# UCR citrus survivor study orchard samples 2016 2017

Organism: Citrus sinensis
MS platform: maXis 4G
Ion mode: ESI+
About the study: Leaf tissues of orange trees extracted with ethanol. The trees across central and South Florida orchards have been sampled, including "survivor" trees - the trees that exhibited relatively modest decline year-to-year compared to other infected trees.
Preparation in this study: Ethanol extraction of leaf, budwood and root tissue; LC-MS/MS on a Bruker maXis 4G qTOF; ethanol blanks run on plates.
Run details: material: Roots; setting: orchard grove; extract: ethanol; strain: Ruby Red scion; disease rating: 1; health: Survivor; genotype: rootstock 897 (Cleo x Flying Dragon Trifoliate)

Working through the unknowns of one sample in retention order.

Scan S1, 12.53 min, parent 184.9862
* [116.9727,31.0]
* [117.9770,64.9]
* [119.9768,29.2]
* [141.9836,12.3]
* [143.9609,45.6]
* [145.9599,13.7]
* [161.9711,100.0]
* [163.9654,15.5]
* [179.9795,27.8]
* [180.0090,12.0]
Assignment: Likely inorganic or metal-containing ion.

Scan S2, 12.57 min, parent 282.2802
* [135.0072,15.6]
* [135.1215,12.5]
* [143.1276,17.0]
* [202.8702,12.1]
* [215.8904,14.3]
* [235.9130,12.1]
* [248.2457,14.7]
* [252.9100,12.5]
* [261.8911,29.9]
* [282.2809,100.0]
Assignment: Tentative composition C18H36NO+. This scan alone may not settle the call. Some main peaks are unassigned, so the spectrum may be mixed.

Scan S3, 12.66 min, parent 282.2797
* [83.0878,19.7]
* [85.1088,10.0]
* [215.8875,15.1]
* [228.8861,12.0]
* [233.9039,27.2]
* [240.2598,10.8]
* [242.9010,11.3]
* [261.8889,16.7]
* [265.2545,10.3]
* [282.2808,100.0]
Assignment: Tentative composition C18H36NO+. Some main peaks are unassigned, so the spectrum may be mixed.

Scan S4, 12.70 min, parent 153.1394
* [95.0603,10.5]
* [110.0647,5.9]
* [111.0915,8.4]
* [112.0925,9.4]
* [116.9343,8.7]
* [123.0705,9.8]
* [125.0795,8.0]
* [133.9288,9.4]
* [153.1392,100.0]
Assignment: Tentative composition C9H17N2+. This scan alone may not settle the call.

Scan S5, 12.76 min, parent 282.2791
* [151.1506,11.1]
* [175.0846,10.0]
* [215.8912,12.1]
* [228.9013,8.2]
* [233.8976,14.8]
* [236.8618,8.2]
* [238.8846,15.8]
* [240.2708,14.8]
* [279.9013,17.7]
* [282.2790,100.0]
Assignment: Tentative composition C18H36NO+.

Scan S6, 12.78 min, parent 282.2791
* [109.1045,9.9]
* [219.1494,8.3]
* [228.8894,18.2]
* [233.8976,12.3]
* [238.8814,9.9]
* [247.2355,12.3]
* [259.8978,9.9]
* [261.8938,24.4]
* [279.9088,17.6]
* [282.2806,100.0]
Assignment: Tentative composition C18H36NO+.

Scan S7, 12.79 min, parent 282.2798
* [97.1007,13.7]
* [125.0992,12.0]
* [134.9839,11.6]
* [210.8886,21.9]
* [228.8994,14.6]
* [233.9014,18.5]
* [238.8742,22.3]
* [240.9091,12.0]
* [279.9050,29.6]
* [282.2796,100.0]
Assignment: Tentative composition C18H36NO+. This scan alone may not settle the call. Some main peaks are unassigned, so the spectrum may be mixed.

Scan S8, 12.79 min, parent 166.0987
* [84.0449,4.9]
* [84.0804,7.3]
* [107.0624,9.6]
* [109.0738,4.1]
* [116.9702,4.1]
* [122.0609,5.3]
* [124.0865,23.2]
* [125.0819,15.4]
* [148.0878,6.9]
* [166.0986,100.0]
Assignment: Tentative composition C8H12N3O+. This scan alone may not settle the call.
Fragment ions: m/z 84.0449 C4H6NO+ (C4H6N2 lost); m/z 84.0804 C5H10N+ (C3H2N2O lost); m/z 122.0609 C7H8NO+ (CH4N2 lost); m/z 124.0865 C6H10N3+ (C2H2O lost); m/z 148.0878 C8H10N3+ (H2O lost); m/z 166.0986 C8H12N3O+ (precursor)

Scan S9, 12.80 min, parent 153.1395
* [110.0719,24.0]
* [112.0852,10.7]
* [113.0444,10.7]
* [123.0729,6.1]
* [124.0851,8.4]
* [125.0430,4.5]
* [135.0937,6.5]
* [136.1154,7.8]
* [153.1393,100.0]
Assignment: Tentative composition C9H17N2+. This scan alone may not settle the call.

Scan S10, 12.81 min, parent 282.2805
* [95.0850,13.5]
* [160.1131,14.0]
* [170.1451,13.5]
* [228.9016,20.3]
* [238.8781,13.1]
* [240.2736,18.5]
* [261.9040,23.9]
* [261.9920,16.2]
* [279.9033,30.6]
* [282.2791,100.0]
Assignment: Tentative composition C18H36NO+. This scan alone may not settle the call. Some main peaks are unassigned, so the spectrum may be mixed.

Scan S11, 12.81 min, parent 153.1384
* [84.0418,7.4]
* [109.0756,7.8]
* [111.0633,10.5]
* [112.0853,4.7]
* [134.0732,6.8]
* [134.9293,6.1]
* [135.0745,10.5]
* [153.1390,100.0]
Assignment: Tentative composition C9H17N2+.

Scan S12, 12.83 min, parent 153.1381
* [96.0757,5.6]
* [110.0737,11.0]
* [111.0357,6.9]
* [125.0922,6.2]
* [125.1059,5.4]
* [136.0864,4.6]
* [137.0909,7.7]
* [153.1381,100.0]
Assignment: Tentative composition C9H17N2+.

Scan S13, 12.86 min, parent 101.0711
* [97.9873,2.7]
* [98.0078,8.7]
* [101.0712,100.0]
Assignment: Ion formula C4H9N2O+; adduct and structure open. This scan alone may not settle the call.

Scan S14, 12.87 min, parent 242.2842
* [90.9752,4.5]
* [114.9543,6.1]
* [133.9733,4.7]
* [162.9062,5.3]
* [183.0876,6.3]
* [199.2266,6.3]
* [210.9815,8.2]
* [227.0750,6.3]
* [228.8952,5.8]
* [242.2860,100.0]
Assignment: Tentative composition C16H36N+.

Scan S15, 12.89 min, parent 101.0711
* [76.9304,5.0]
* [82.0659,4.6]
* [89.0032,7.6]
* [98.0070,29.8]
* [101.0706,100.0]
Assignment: Tentative composition C4H9N2O+.

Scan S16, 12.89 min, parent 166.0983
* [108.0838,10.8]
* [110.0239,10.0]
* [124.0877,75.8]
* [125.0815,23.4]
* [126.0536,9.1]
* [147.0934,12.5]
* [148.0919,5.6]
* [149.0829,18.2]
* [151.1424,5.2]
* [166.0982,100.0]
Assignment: Tentative composition C8H12N3O+. This scan alone may not settle the call.

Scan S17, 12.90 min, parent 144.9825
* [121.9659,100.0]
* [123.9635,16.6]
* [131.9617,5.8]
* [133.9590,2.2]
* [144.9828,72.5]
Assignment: Likely inorganic or metal-containing ion.

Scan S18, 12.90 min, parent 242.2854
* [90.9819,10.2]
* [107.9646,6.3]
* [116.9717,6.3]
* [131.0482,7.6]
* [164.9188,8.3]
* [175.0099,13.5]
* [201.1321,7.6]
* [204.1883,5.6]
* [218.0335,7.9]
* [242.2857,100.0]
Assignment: Tentative composition C16H36N+. This scan alone may not settle the call.

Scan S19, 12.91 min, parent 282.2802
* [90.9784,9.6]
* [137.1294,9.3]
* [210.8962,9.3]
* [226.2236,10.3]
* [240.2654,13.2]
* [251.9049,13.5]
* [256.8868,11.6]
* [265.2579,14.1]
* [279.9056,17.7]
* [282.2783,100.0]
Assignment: Tentative composition C18H36NO+.

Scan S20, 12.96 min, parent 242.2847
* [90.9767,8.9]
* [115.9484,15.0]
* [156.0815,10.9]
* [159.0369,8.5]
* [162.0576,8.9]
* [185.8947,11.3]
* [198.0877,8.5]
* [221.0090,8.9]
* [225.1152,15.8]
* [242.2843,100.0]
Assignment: Tentative composition C16H36N+.

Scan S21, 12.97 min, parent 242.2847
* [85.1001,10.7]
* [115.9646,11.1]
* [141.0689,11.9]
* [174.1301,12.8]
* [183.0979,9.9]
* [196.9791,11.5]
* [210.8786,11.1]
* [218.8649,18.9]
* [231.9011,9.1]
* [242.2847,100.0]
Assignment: Tentative composition C16H36N+.

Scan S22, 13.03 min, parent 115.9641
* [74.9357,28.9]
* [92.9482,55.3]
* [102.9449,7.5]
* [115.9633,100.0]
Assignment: Likely inorganic or metal-containing ion.

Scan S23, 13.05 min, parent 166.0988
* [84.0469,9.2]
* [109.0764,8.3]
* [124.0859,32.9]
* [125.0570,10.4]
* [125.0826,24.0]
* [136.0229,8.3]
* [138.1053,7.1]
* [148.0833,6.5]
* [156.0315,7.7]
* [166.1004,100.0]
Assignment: Candidate ion formulas, none certain: C8H12N3O+ (score 0.10, explains 58%). Fragments with one fitting formula: 109.0764 C6H9N2+.

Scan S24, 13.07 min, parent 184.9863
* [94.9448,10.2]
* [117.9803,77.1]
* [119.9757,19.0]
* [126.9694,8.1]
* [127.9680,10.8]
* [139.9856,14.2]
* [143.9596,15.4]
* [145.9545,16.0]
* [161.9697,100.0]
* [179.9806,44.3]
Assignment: Likely inorganic or metal-containing ion.

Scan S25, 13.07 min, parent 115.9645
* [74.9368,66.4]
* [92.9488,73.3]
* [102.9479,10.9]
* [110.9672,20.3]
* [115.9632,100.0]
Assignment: Likely inorganic or metal-containing ion. This scan alone may not settle the call.

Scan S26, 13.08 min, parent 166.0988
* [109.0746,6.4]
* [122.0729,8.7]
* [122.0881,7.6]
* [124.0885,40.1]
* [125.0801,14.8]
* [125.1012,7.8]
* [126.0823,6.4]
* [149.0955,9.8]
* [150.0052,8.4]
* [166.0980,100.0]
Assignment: Tentative composition C8H12N3O+. This scan alone may not settle the call.

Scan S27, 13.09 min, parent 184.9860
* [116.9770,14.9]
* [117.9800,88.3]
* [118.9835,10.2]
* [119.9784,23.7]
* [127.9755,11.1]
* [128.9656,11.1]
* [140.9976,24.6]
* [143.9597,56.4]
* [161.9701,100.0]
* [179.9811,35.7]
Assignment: Likely inorganic or metal-containing ion.

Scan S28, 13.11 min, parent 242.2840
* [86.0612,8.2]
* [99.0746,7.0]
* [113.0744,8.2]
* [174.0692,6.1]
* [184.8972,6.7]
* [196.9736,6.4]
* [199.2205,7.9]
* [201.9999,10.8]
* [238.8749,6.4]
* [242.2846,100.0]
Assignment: Tentative composition C16H36N+.

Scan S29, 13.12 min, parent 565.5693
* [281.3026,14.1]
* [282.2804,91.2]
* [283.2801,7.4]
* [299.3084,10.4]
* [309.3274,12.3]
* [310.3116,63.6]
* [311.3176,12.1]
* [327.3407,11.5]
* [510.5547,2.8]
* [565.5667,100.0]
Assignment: Likely N-[2-(hexadecanoylamino)ethyl]octadecanamide, CCCCCCCCCCCCCCCCCC(=O)NCCNC(=O)CCCCCCCCCCCCCCC or a close isomer (C36H72N2O2, [M+H]+). This scan alone may not settle the call.
Ranked candidates for C36H72N2O2 [M+H]+: N-[2-(hexadecanoylamino)ethyl]octadecanamide, CCCCCCCCCCCCCCCCCC(=O)NCCNC(=O)CCCCCCCCCCCCCCC: 0.74; not listed: 0.26
Fragment ions: m/z 282.2804 C18H36NO+; m/z 309.3274 C20H41N2+; m/z 310.3116 C20H40NO+; m/z 565.5667 C36H73N2O2+ (precursor)

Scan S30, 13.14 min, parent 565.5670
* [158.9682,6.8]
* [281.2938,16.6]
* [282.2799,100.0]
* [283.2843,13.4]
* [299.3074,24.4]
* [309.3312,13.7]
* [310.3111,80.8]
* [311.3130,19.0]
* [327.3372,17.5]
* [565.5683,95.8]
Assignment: Likely N-[2-(hexadecanoylamino)ethyl]octadecanamide, CCCCCCCCCCCCCCCCCC(=O)NCCNC(=O)CCCCCCCCCCCCCCC or a close isomer (C36H72N2O2, [M+H]+).
Ranked candidates for C36H72N2O2 [M+H]+: N-[2-(hexadecanoylamino)ethyl]octadecanamide, CCCCCCCCCCCCCCCCCC(=O)NCCNC(=O)CCCCCCCCCCCCCCC: 0.72; not listed: 0.28
Fragment ions: m/z 281.2938 C18H37N2+; m/z 282.2799 C18H36NO+; m/z 299.3074 C18H39N2O+; m/z 310.3111 C20H40NO+; m/z 327.3372 C20H43N2O+; m/z 565.5683 C36H73N2O2+ (precursor)

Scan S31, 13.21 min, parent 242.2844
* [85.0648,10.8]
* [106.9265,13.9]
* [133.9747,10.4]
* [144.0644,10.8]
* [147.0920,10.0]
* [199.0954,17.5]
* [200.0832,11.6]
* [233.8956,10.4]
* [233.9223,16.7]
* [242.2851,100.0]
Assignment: Tentative composition C16H36N+.

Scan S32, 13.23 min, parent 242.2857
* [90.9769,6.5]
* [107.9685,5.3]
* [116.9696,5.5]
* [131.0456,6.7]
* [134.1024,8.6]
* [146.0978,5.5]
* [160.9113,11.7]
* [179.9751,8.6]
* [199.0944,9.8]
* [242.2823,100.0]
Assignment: Ion formula C16H36N+; adduct and structure open. This scan alone may not settle the call.

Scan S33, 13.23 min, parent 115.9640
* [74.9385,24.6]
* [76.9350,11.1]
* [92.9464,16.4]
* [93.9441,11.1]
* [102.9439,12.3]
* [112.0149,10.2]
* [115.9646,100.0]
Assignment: Likely inorganic or metal-containing ion.

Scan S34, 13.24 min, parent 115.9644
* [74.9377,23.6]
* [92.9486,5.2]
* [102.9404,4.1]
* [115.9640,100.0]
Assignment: Likely inorganic or metal-containing ion.
